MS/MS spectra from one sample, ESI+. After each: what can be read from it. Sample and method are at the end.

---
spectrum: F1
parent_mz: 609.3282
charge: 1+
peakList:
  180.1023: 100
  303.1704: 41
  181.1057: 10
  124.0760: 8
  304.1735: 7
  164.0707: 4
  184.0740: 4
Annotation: Ion formula probably C33H45N4O7+. Class: Tetrapyrroles and derivatives. Estimated probability 0.87. It comes off at 3.7 min.
Assigned peaks: m/z 124.0760 C7H10NO+; m/z 180.1023 C10H14NO2+; m/z 303.1704 C17H23N2O3+

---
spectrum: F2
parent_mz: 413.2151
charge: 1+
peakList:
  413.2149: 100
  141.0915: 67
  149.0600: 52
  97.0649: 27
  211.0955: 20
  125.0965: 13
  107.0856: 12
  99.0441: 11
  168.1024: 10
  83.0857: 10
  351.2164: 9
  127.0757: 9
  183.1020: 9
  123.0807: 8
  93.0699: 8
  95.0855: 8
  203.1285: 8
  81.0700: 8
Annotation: By mass alone: 168.1024 C9H14NO2+, 141.0915 C8H13O2+, 127.0757 C7H11O2+, 125.0965 C8H13O+, 123.0807 C8H11O+, 107.0856 C8H11+, 99.0441 C5H7O2+, 97.0649 C6H9O+, 95.0855 C7H11+, 93.0699 C7H9+, 83.0857 C6H11+, 81.0700 C6H9+. No confident formula. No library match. It comes off at 3.7 min.

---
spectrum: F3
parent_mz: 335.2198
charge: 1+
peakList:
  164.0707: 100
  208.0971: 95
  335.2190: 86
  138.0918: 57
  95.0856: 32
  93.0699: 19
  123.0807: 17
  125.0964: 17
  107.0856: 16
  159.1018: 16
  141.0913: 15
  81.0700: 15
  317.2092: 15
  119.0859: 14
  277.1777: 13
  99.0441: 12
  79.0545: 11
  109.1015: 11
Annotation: Ion formula C18H32NaO4+; adduct and structure open. This ion alone may not settle the call. It comes off at 3.7 min.

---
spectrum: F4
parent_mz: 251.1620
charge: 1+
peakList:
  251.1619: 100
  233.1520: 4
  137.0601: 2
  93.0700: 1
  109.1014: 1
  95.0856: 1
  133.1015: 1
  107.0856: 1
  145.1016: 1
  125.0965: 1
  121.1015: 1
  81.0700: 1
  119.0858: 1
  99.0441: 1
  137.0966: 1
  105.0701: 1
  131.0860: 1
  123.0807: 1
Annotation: Ion formula probably C13H24NaO3+. Estimated probability 0.81. It comes off at 3.7 min.
Assigned peaks: m/z 81.0700 C6H9+; m/z 93.0700 C7H9+; m/z 95.0856 C7H11+; m/z 99.0441 C5H7O2+; m/z 105.0701 C8H9+; m/z 107.0856 C8H11+; m/z 109.1014 C8H13+; m/z 119.0858 C9H11+; m/z 121.1015 C9H13+; m/z 123.0807 C8H11O+; m/z 125.0965 C8H13O+; m/z 131.0860 C10H11+; m/z 133.1015 C10H13+; m/z 137.0966 C9H13O+; m/z 145.1016 C11H13+; m/z 233.1520 C13H22NaO2+ (loss of H2O); m/z 251.1619 C13H24NaO3+ precursor

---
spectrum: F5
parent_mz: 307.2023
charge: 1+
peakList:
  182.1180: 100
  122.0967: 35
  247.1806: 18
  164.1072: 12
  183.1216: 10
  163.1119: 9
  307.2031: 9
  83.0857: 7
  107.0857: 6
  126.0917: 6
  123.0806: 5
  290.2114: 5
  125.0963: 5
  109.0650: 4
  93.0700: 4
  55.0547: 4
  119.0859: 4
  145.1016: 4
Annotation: C17H27N2O3+; most likely C17H26N2O3 as [M+H]+. No structure assigned. This scan alone may not settle the call. Estimated probability 0.71. It comes off at 3.7 min.
Assigned peaks: m/z 55.0547 C4H7+; m/z 83.0857 C6H11+; m/z 93.0700 C7H9+; m/z 107.0857 C8H11+; m/z 109.0650 C7H9O+; m/z 122.0967 C8H12N+; m/z 123.0806 C8H11O+; m/z 125.0963 C8H13O+; m/z 126.0917 C7H12NO+; m/z 163.1119 C11H15O+; m/z 164.1072 C10H14NO+; m/z 182.1180 C10H16NO2+; m/z 247.1806 C15H23N2O+ (loss of C2H4O2); m/z 307.2031 C17H27N2O3+ precursor

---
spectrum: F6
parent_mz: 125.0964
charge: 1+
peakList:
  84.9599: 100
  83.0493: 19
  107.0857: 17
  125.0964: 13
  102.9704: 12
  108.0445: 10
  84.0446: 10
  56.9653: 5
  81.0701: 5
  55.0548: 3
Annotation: C8H13O+; most likely C8H12O as [M+H]+. No structure assigned. Much of the strong signal is not assigned to this ion. It comes off at 3.7 min.

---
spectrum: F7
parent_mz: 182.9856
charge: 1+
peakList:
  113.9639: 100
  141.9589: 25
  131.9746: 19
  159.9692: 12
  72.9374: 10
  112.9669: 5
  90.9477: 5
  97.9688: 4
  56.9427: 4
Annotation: Reads as inorganic or metal-containing ion. Estimated probability 0.80. It comes off at 3.7 min.

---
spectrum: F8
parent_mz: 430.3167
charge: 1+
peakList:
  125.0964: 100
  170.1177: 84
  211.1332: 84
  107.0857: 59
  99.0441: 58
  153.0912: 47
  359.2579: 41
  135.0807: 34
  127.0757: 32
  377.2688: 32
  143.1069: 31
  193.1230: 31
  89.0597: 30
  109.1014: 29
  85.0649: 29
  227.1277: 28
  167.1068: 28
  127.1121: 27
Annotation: Ion formula probably C23H44NO6+. Estimated probability 0.81. It comes off at 3.7 min.
Assigned peaks: m/z 85.0649 C5H9O+; m/z 99.0441 C5H7O2+; m/z 107.0857 C8H11+; m/z 109.1014 C8H13+; m/z 125.0964 C8H13O+; m/z 127.0757 C7H11O2+; m/z 127.1121 C8H15O+; m/z 135.0807 C9H11O+; m/z 143.1069 C8H15O2+; m/z 153.0912 C9H13O2+; m/z 167.1068 C10H15O2+; m/z 170.1177 C9H16NO2+; m/z 193.1230 C12H17O2+; m/z 211.1332 C12H19O3+; m/z 227.1277 C12H19O4+; m/z 359.2579 C23H35O3+ (loss of H9NO3); m/z 377.2688 C23H37O4+ (loss of 2 H2O + NH3)

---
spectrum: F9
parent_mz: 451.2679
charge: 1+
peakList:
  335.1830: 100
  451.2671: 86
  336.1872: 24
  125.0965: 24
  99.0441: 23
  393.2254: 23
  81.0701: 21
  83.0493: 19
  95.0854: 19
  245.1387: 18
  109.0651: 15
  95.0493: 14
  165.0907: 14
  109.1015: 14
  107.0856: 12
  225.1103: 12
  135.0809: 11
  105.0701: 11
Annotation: Ion formula probably C23H40NaO7+. Estimated probability 0.56. It comes off at 3.7 min.
Assigned peaks: m/z 81.0701 C6H9+; m/z 83.0493 C5H7O+; m/z 95.0493 C6H7O+; m/z 95.0854 C7H11+; m/z 99.0441 C5H7O2+; m/z 105.0701 C8H9+; m/z 107.0856 C8H11+; m/z 109.0651 C7H9O+; m/z 109.1015 C8H13+; m/z 125.0965 C8H13O+; m/z 135.0809 C9H11O+; m/z 165.0907 C10H13O2+; m/z 225.1103 C10H18NaO4+; m/z 245.1387 C12H21O5+; m/z 335.1830 C17H28NaO5+; m/z 393.2254 C20H34NaO6+ (loss of C3H6O); m/z 451.2671 C23H40NaO7+ precursor

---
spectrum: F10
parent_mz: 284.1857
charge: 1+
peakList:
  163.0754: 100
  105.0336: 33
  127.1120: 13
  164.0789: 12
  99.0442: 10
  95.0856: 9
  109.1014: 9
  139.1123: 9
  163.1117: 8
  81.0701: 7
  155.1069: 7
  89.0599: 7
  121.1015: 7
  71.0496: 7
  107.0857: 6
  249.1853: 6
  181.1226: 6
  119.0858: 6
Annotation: C15H26NO4+; most likely C15H22O4 as [M+NH4]+. No structure assigned. Much of the strong signal is not assigned to this ion. It comes off at 3.7 min.

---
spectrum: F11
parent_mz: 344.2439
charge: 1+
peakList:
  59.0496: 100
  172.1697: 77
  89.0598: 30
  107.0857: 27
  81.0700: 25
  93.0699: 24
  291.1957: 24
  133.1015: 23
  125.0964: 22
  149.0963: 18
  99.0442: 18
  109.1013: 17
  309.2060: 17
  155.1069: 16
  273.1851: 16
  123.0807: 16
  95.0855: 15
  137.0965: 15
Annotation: Ion formula C18H34NO5+; adduct and structure open. This scan alone may not settle the call. Estimated probability 0.97. It comes off at 3.8 min.
Assigned peaks: m/z 59.0496 C3H7O+; m/z 81.0700 C6H9+; m/z 93.0699 C7H9+; m/z 95.0855 C7H11+; m/z 99.0442 C5H7O2+; m/z 107.0857 C8H11+; m/z 109.1013 C8H13+; m/z 123.0807 C8H11O+; m/z 125.0964 C8H13O+; m/z 133.1015 C10H13+; m/z 137.0965 C9H13O+; m/z 149.0963 C10H13O+; m/z 155.1069 C9H15O2+; m/z 172.1697 C10H22NO+; m/z 273.1851 C18H25O2+ (loss of H9NO3); m/z 291.1957 C18H27O3+ (loss of 2 H2O + NH3); m/z 309.2060 C18H29O4+ (loss of H2O + NH3)

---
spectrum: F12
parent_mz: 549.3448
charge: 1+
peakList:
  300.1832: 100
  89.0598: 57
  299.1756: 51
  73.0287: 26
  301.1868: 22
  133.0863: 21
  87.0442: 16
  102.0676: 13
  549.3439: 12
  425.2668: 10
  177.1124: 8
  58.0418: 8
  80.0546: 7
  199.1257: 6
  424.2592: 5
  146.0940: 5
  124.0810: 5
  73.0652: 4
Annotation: Ion formula probably C32H45N4O4+. This scan alone may not settle the call. Estimated probability 0.89. It comes off at 3.8 min.
Assigned peaks: m/z 73.0287 C3H5O2+; m/z 87.0442 C4H7O2+; m/z 299.1756 C18H23N2O2+; m/z 300.1832 C18H24N2O2+•; m/z 424.2592 C25H34N3O3+; m/z 549.3439 C32H45N4O4+ precursor

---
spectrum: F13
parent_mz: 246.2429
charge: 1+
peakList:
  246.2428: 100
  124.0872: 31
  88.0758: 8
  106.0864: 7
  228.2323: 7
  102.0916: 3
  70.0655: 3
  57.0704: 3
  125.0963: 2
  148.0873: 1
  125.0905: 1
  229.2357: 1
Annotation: Ion formula C14H32NO2+; adduct and structure open. It comes off at 3.8 min.

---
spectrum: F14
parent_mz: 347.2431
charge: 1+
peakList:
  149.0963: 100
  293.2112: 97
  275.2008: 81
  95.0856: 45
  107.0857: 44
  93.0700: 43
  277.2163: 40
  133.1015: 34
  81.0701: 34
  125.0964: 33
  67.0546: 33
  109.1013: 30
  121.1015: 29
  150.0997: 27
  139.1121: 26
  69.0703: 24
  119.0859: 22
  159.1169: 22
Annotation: C18H35O6+; most likely C18H34O6 as [M+H]+. No structure assigned. Class: Fatty Acyls. Estimated probability 0.95. It comes off at 3.8 min.
Assigned peaks: m/z 67.0546 C5H7+; m/z 69.0703 C5H9+; m/z 81.0701 C6H9+; m/z 93.0700 C7H9+; m/z 95.0856 C7H11+; m/z 107.0857 C8H11+; m/z 109.1013 C8H13+; m/z 119.0859 C9H11+; m/z 121.1015 C9H13+; m/z 125.0964 C8H13O+; m/z 133.1015 C10H13+; m/z 139.1121 C9H15O+; m/z 149.0963 C10H13O+; m/z 159.1169 C12H15+; m/z 275.2008 C18H27O2+ (loss of H8O4); m/z 293.2112 C18H29O3+ (loss of 3 H2O)
Possible structures for C18H34O6 [M+H]+ (probability): Phloionic acid, O=C(O)CCCCCCCC(O)C(O)CCCCCCCC(=O)O (30%); something else (70%)

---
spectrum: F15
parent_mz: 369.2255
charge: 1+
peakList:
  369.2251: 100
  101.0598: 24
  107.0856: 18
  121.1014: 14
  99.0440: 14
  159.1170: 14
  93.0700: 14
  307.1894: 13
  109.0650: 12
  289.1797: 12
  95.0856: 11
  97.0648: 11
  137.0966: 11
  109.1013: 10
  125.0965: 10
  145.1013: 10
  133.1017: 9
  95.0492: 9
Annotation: A weak lead: FA 18:1;O4, C18H34O6, [M+Na]+. This ion alone may not settle the call. Estimated probability 0.81. It comes off at 3.8 min.
Assigned peaks: m/z 93.0700 C7H9+; m/z 95.0492 C6H7O+; m/z 95.0856 C7H11+; m/z 97.0648 C6H9O+; m/z 99.0440 C5H7O2+; m/z 101.0598 C5H9O2+; m/z 107.0856 C8H11+; m/z 109.0650 C7H9O+; m/z 109.1013 C8H13+; m/z 121.1014 C9H13+; m/z 125.0965 C8H13O+; m/z 133.1017 C10H13+; m/z 137.0966 C9H13O+; m/z 145.1013 C11H13+; m/z 159.1170 C12H15+; m/z 307.1894 C16H28NaO4+ (loss of C2H6O2); m/z 369.2251 C18H34NaO6+ precursor

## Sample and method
Sample origin: Homo sapiens
Mass spectrometer: Q Exactive
Study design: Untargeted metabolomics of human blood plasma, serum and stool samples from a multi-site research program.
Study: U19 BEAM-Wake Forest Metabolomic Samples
Tags: Serum, Plasma, Fecal
MassIVE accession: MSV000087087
